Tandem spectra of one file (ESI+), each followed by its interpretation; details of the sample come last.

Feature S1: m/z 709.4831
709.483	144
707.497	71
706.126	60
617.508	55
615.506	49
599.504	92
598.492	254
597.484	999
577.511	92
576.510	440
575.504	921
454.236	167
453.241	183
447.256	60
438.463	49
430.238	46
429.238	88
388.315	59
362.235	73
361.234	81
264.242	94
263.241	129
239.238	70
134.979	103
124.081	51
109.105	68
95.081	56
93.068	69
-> Tentatively CCCCCC=CCC=CCCCCCCCC(=O)OC(COC(=O)CCCCCCCCCCCCCCC)COP(=O)(O)OC or a related isomer (C38H71O8P, [M+Na]+). tR 9.8 min.
Annotated peaks: 709.483 = precursor | 599.504 = C37H68NaO4+ | 239.238 = C16H31O+
Chance of each structure for C38H71O8P [M+Na]+: CCCCCC=CCC=CCCCCCCCC(=O)OC(COC(=O)CCCCCCCCCCCCCCC)COP(=O)(O)OC: 66% | CCCCCC=CCC=CCCCCCCCC(=O)OCC(COP(=O)(O)OC)OC(=O)CCCCCCCCCCCCCCC (in silico): 4% | CCCCC=CCCCCCCCC(=O)OCC(COP(=O)(O)OC)OC(=O)CCCCCCCCCC=CCCCCCCCC: 3% | none of these: 27%

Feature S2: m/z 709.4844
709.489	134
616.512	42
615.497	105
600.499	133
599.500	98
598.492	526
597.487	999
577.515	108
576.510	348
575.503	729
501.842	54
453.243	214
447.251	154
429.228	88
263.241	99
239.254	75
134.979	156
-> Ion C38H71NaO8P+, likely [M+Na]+ of C38H71O8P; structure open. Another ion of the same compound would help confirm this. tR 9.8 min.
Annotated peaks: 615.497 = C37H68NaO5+ (loss of CH3O3P)

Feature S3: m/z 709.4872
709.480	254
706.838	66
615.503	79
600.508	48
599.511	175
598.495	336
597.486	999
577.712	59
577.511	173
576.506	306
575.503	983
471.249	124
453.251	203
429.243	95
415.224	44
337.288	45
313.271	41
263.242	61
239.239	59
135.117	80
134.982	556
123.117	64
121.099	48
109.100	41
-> The ion is C38H71NaO8P+. A better scan would help confirm this. tR 10.0 min.
Annotated peaks: 709.480 = precursor | 615.503 = C37H68NaO5+ (loss of CH3O3P) | 313.271 = C19H37O3+ | 239.239 = C16H31O+ | 135.117 = C10H15+ | 123.117 = C9H15+

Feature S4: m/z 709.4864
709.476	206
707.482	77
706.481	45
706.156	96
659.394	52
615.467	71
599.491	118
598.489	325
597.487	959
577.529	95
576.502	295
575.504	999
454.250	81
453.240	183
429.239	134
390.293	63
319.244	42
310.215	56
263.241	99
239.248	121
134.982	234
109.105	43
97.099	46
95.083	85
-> Tentatively CCCCCC=CCC=CCCCCCCCC(=O)OC(COC(=O)CCCCCCCCCCCCCCC)COP(=O)(O)OC or a related isomer (C38H71O8P, [M+Na]+). tR 10.0 min.
Annotated peaks: 709.476 = precursor | 453.240 = C22H39NaO6P+ | 319.244 = C24H31+ | 134.982 = CH5NaO4P+
Chance of each structure for C38H71O8P [M+Na]+: CCCCCC=CCC=CCCCCCCCC(=O)OC(COC(=O)CCCCCCCCCCCCCCC)COP(=O)(O)OC: 66% | CCCCCC=CCC=CCCCCCCCC(=O)OCC(COP(=O)(O)OC)OC(=O)CCCCCCCCCCCCCCC (in silico): 4% | CCCCC=CCCCCCCCC(=O)OCC(COP(=O)(O)OC)OC(=O)CCCCCCCCCC=CCCCCCCCC: 3% | none of these: 27%

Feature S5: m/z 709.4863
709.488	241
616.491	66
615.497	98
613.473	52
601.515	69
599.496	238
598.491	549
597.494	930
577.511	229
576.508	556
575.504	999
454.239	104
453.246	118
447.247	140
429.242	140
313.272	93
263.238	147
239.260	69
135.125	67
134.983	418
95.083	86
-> Tentatively CCCCCC=CCC=CCCCCCCCC(=O)OC(COC(=O)CCCCCCCCCCCCCCC)COP(=O)(O)OC or a related isomer (C38H71O8P, [M+Na]+). tR 10.4 min.
Annotated peaks: 615.497 = C37H68NaO5+ (loss of CH3O3P) | 313.272 = C19H37O3+
Chance of each structure for C38H71O8P [M+Na]+: CCCCCC=CCC=CCCCCCCCC(=O)OC(COC(=O)CCCCCCCCCCCCCCC)COP(=O)(O)OC: 67% | CCCCCC=CCC=CCCCCCCCC(=O)OCC(COP(=O)(O)OC)OC(=O)CCCCCCCCCCCCCCC (in silico): 4% | CCCCC=CCCCCCCCC(=O)OCC(COP(=O)(O)OC)OC(=O)CCCCCCCCCC=CCCCCCCCC: 3% | none of these: 26%

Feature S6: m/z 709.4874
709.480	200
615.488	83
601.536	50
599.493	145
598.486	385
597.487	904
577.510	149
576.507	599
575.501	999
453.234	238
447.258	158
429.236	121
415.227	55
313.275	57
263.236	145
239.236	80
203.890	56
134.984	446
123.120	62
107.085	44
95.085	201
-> Tentatively CCCCCC=CCC=CCCCCCCCC(=O)OC(COC(=O)CCCCCCCCCCCCCCC)COP(=O)(O)OC or a related isomer (C38H71O8P, [M+Na]+). tR 10.4 min.
Annotated peaks: 709.480 = precursor | 453.234 = C22H39NaO6P+ | 313.275 = C19H37O3+ | 239.236 = C16H31O+ | 134.984 = C3H4O4P+ | 107.085 = C8H11+
Chance of each structure for C38H71O8P [M+Na]+: CCCCCC=CCC=CCCCCCCCC(=O)OC(COC(=O)CCCCCCCCCCCCCCC)COP(=O)(O)OC: 67% | CCCCCC=CCC=CCCCCCCCC(=O)OCC(COP(=O)(O)OC)OC(=O)CCCCCCCCCCCCCCC (in silico): 4% | CCCCC=CCCCCCCCC(=O)OCC(COP(=O)(O)OC)OC(=O)CCCCCCCCCC=CCCCCCCCC: 3% | none of these: 26%

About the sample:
Listed for the study as a whole: Solanum lycopersicum, Capsicum annuum, Solanum umbelliferum
MS platform: micrOTOF-Q II
Study design: Untargeted LC-MS/MS metabolomics of dissected aerial tissues of nightshade plants (tomato, pepper, bluewitch nightshade) to map metabolite distribution across plant parts for 3D ion maps. Tissue types such as leaf, stem, flower and fruit are compared.
Run details: material: fruit; extract: ethyl acetate:methanol:water 2:2:1; fruit state: dry
Study: 3D Nightshades MTQ
